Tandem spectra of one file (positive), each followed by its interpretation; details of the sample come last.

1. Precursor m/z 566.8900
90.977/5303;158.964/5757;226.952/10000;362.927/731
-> Likely inorganic or metal-containing ion. Retention 616 s.

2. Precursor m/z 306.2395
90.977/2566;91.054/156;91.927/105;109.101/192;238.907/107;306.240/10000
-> Composition C17H33NNaO2+; not identified further. Another ion of the same compound would help confirm this. Retention 617 s.

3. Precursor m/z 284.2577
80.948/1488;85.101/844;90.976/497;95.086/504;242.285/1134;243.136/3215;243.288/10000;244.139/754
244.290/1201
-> Best ion formula, uncertain: C17H34NO2+. Some main peaks are unassigned, so the spectrum may be mixed. Retention 617 s.

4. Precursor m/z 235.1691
123.044/131 C7H7O2+;179.107/2375 C11H15O2+ from *c1cc(C=O)cc(C(C)(C)C)c1O;180.110/341;235.169/10000 precursor
-> Likely 3,5-Ditert-butyl-4-hydroxybenzaldehyde, CC(C)(C)c1cc(C=O)cc(C(C)(C)C)c1O (C15H22O2, [M+H]+). Retention 617 s.
Possible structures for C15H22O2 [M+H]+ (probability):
  3,5-Ditert-butyl-4-hydroxybenzaldehyde, CC(C)(C)c1cc(C=O)cc(C(C)(C)C)c1O, p=82%
  3,5-Di-tert-butylsalicylaldehyde, CC(C)(C)c1cc(C=O)c(O)c(C(C)(C)C)c1, p=5%
  other, p=13%

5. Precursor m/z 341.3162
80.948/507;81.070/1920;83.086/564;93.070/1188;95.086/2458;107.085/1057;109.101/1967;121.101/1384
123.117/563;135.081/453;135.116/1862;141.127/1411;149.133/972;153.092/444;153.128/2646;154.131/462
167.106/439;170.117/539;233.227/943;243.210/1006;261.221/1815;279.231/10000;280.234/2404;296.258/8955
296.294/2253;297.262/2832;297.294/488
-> Mass differences fit CH3NO to 296.294, C2H7N to 296.258. Tentative formulas, best first: C20H41N2O2+ 0.14. Retention 618 s.

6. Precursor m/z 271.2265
81.070/4698 C6H9+;83.086/6104 C6H11+;85.065/6067 C5H9O+;90.055/796;95.086/7106 C7H11+;97.101/6159 C7H13+;99.081/3951 C6H11O+;107.086/1049 C8H11+
109.101/5110 C8H13+;111.080/689 C7H11O+;111.117/2620 C8H15+;113.096/1072 C7H13O+;121.101/2718 C9H13+;123.117/3081 C9H15+;124.087/3920;125.133/799 C9H17+
133.101/2694 C10H13+;135.003/2671;135.117/1420 C10H15+;137.132/2954 C10H17+;139.112/736 C9H15O+;147.117/2414 C11H15+;148.087/1023;149.071/1120
151.113/1036;151.148/697 C11H19+;161.132/2665;207.211/1154 C15H27+ (CH2O2 + H2O lost);217.195/3604 C16H25+ (3 H2O lost);218.199/757;225.222/2375 C15H29O+ (CH2O2 lost);230.140/10000
231.125/1478;235.206/952 C16H27O+ (2 H2O lost);254.248/4712;271.228/8532 precursor
-> Likely formula C16H30O3 ([M+H]+, ion C16H31O3+). Retention 619 s.

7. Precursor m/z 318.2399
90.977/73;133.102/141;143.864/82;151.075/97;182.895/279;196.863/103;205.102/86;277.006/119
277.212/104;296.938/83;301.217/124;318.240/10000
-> Composition C18H33NNaO2+; not identified further. Another ion of the same compound would help confirm this. Retention 620 s.

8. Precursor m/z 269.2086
81.070/137 C6H9+;83.086/148 C6H11+;85.102/109 C6H13+;95.086/222 C7H11+;97.101/159 C7H13+;107.085/133 C8H11+;119.085/120;123.116/199 C9H15+
135.117/239 C10H15+;184.889/461;200.863/105;228.232/166;269.208/10000 precursor
-> Best ion formula, uncertain: C14H30NaO3+. Another ion of the same compound would help confirm this. Retention 621 s.

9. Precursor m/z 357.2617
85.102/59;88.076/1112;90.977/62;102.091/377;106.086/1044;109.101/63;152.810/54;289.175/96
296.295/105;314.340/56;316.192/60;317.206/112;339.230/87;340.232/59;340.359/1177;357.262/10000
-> Composition C18H38NaO5+; not identified further. Another ion of the same compound would help confirm this. Retention 621 s.

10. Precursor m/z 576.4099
87.044/1656 C4H7O2+;89.060/10000 C4H9O2+;121.065/2725 C8H9O+;131.070/629 C6H11O3+;133.086/8066 C6H13O3+;134.089/578;147.080/1451 C10H11O+;149.096/467 C10H13O+
165.091/2505 C10H13O2+;177.112/2524 C8H17O4+;209.117/930 C12H17O3+;221.138/589 C10H21O5+;233.190/3101 C16H25O+;234.194/516;259.206/468 C18H27O+;277.216/4561 C18H29O2+
278.219/794;321.242/650;447.257/1359 C22H39O9+;447.347/417 C28H47O4+;448.260/460;559.384/2156 C30H55O9+ (NH3 lost);560.389/1335;576.418/779 precursor
-> Tentatively Anapoe-X-114, CC(C)(C)CC(C)(C)c1ccc(OCCOCCOCCOCCOCCOCCOCCOCCO)cc1 (C30H54O9, [M+NH4]+). Retention 622 s.
Possible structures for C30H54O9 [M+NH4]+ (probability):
  Anapoe-X-114, CC(C)(C)CC(C)(C)c1ccc(OCCOCCOCCOCCOCCOCCOCCOCCO)cc1, p=52%
  CCCCCCCCc1ccc(OCCOCCOCCOCCOCCOCCOCCOCCO)cc1, p=11%
  other, p=37%

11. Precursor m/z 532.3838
87.044/1042 C4H7O2+;89.060/10000;121.065/3943 C8H9O+;122.068/448;133.086/6948;134.089/586;147.081/1453 C10H11O+;165.091/2457 C10H13O2+
166.095/578;177.112/2426;191.106/503 C12H15O2+;209.117/1515 C12H17O3+;233.190/3376 C16H25O+ from *CCOc1ccc(C(C)(C)CC(C)(C)C)cc1;234.194/617;277.216/3748 C18H29O2+ from *CCOCCOc1ccc(C(C)(C)CC(C)(C)C)cc1;278.219/984
315.180/453 C16H27O6+;321.242/885;403.232/3208 C20H35O8+ from *c1ccc(OCCOCCOCCOCCOCCOCCOCCO)cc1;404.237/889;447.345/430;515.358/3286 C28H51O8+ (NH3 lost);516.361/1716;532.384/801 precursor
-> Likely CC(C)(C)CC(C)(C)c1ccc(OCCOCCOCCOCCOCCOCCOCCO)cc1 (C28H50O8, [M+NH4]+). Likely class: Benzene and substituted derivatives. Retention 623 s.
Possible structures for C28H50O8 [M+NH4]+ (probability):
  CC(C)(C)CC(C)(C)c1ccc(OCCOCCOCCOCCOCCOCCOCCO)cc1, p=77%
  other, p=23%

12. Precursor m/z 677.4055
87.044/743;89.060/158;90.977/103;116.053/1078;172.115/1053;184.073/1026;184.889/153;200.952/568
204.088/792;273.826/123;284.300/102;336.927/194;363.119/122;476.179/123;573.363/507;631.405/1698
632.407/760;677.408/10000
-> Not annotated. Retention 625 s.

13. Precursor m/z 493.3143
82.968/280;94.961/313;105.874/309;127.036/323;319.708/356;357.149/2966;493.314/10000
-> Composition C26H46NaO7+; not identified further. Another ion of the same compound would help confirm this. Retention 625 s.

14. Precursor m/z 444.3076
83.086/2104 C6H11+;89.060/594 C4H9O2+;90.977/522;98.984/1050 H4O4P+;101.096/3118 C6H13O+;143.010/1315 C2H8O5P+;199.073/10000 C6H16O5P+;200.076/721
299.161/7798 C12H28O6P+;300.165/1401;399.251/4858 C18H40O7P+ (C2H7N lost);400.255/1313
-> Likely formula C20H43O7P ([M+NH4]+, ion C20H47NO7P+). Retention 626 s.
Possible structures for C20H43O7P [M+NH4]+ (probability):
  CCCCCCOCCOP(=O)(OCCOCCCC)OCCOCCCC (in silico), p=10%
  other, p=90%

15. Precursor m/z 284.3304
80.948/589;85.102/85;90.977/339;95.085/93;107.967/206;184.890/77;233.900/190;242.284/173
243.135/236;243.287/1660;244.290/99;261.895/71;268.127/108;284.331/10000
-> Mass differences fit C3H6 to 242.284. Retention 628 s.

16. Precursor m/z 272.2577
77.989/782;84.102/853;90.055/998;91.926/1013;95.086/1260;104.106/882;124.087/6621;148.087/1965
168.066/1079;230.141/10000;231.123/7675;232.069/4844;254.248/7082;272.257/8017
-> Mass differences fit H2O to 254.248. Retention 629 s.

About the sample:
Source given for the study: environmental samples
Instrument: Q Exactive
Study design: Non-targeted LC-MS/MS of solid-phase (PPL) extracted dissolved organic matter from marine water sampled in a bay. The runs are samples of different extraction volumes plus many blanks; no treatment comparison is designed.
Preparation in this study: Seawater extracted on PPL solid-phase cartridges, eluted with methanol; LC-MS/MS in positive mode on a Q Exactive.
Method: positive mode
Material: seawater dissolved organic matter
Extract: PPL solid-phase extraction
Project: Marine DOM Hawaii K-Bay Survey
